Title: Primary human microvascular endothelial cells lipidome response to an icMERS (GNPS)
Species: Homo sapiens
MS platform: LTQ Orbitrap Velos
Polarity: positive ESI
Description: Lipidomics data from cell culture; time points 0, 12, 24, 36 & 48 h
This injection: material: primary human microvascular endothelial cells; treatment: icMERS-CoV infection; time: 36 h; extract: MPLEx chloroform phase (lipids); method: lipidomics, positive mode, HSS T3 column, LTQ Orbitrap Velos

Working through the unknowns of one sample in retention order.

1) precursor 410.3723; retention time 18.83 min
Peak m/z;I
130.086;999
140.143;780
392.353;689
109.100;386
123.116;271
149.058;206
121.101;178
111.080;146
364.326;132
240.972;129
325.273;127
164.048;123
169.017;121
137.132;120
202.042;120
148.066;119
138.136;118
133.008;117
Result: By mass alone: 140.143 C9H18N+, 137.132 C10H17+, 123.116 C9H15+, 121.101 C9H13+, 111.080 C7H11O+, 109.100 C8H13+.

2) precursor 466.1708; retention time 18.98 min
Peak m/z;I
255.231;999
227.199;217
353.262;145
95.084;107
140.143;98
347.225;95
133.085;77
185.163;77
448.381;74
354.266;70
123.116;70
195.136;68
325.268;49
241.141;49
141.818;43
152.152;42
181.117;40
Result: By mass alone: 140.143 C9H18N+, 123.116 C9H15+, 95.084 C7H11+.

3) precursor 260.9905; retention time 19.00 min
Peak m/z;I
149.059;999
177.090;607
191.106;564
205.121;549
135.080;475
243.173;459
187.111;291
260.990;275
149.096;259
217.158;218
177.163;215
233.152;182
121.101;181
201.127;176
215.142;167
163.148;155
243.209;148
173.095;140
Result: No confident match or formula.

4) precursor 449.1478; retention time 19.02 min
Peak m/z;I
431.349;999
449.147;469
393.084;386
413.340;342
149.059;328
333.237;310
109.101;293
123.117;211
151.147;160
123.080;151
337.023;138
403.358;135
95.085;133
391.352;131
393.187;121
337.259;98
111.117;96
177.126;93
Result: By mass alone: 151.147 C11H19+, 123.117 C9H15+, 111.117 C8H15+, 109.101 C8H13+, 95.085 C7H11+.

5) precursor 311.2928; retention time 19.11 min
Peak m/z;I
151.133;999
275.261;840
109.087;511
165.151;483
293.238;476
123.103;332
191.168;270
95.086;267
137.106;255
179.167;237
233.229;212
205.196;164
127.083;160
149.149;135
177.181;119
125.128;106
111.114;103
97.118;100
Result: Best ion formula, uncertain: C20H39O2+. Some main peaks are unassigned, so the spectrum may be mixed.

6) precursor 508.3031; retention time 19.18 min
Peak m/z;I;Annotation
191.106;999;C12H15O2+
341.210;340;C22H29O3+
135.080;294;C9H11O+
285.148;226;C18H21O3+
161.096;66;C11H13O+
133.064;64;C9H9O+
Result: Tentatively CC(C)(C)c1ccc(OCC(O)COc2ccc(C(C)(C)c3ccc(OCC4CO4)cc3)cc2)cc1 (C31H38O5, [M+NH4]+).
Possible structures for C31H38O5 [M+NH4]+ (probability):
  CC(C)(C)c1ccc(OCC(O)COc2ccc(C(C)(C)c3ccc(OCC4CO4)cc3)cc2)cc1: 53%
  CCC(C)c1ccc(OCC(O)COc2ccc(C(C)(C)c3ccc(OCC4CO4)cc3)cc2)cc1 (in silico): 3%
  something else: 44%

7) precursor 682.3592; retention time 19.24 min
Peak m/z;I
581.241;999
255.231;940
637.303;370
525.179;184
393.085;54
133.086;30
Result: Losses from the precursor: C2H7N to 637.303. Tentative formulas, best first: C31H56NO15+ (100% of fragment height). Under C31H56NO15+: peaks explained: 637.303 C29H49O15+, 581.241 C25H41O15+, 525.179 C21H33O15+, 393.085 C11H21O15+, 255.231 C16H31O2+.

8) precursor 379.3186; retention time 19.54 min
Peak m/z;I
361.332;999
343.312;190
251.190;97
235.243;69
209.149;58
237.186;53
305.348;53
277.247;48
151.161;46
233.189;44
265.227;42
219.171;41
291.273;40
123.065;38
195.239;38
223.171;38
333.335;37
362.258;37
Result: Ion formula C24H43O3+; adduct and structure open. This scan alone may not settle the call. Some main peaks are unassigned, so the spectrum may be mixed.

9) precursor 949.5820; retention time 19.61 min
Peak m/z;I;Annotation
363.171;999;C20H28O4P+
307.108;252;C16H20O4P+
419.233;221;
364.174;128;
251.046;54;C12H12O4P+
420.236;42;
309.279;32;
Result: Best ion formula, uncertain: C56H87O8P2+.
Possible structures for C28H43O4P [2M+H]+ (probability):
  bis(2,4-ditert-butylphenyl) hydrogen phosphate, CC(C)(C)c1ccc(OP(=O)(O)Oc2ccc(C(C)(C)C)cc2C(C)(C)C)c(C(C)(C)C)c1: 30%
  something else: 70%

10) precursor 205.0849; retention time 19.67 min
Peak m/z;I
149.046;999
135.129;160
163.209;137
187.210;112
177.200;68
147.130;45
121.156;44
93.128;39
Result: Best ion formula, uncertain: C12H13O3+. This scan alone may not settle the call. Some main peaks are unassigned, so the spectrum may be mixed.

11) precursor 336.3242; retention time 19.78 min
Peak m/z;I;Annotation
336.323;999;precursor
319.298;989;C22H39O+
301.288;573;C22H37+
95.085;201;C7H11+
109.101;200;C8H13+
123.116;146;C9H15+
97.101;142;C7H13+
135.116;123;C10H15+
149.132;105;C11H17+
128.107;100;C7H14NO+
121.101;99;C9H13+
111.116;86;C8H15+
114.091;84;C6H12NO+
137.132;80;C10H17+
161.132;80;C12H17+
147.116;77;C11H15+
156.138;75;C9H18NO+
175.148;69;C13H19+
Result: A weak lead: FA 22:2 amide, C22H41NO, [M+H]+.

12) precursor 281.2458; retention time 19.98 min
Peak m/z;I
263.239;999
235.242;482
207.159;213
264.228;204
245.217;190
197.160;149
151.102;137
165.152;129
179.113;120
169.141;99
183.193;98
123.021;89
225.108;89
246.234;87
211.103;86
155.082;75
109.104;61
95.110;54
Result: C18H33O2+; most likely C18H32O2 as [M+H]+. No structure assigned.

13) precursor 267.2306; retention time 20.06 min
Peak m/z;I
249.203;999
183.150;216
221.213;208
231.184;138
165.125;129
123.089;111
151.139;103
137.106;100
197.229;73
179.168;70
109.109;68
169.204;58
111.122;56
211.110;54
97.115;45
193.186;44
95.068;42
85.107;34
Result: Ion formula C17H31O2+; adduct and structure open. This scan alone may not settle the call. Some main peaks are unassigned, so the spectrum may be mixed.

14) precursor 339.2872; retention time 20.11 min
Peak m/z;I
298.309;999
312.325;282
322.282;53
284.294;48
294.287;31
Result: Ion formula C21H39O3+; adduct and structure open. This scan alone may not settle the call. Some main peaks are unassigned, so the spectrum may be mixed.

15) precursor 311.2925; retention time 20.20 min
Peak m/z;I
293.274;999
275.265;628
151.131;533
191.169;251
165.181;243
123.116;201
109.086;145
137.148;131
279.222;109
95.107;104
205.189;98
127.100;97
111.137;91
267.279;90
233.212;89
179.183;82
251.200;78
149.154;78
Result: Best ion formula, uncertain: C20H39O2+. Some main peaks are unassigned, so the spectrum may be mixed.
